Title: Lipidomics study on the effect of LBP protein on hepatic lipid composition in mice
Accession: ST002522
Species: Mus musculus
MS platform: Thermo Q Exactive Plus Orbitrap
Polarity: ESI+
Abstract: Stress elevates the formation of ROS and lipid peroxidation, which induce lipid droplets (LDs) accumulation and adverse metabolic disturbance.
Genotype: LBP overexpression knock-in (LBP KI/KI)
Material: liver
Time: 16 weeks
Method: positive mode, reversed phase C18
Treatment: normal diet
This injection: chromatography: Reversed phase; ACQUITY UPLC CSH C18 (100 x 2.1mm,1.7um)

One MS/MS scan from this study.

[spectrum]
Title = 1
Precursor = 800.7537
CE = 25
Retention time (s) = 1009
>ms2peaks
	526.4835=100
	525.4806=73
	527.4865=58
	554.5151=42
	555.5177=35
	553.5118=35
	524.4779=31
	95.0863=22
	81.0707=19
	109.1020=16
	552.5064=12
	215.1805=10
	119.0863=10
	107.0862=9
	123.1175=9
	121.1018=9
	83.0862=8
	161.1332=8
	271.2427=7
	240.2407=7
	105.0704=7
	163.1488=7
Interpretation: Best ion formula, uncertain: C50H99NNaO4+. Another ion of the same compound would help confirm this.
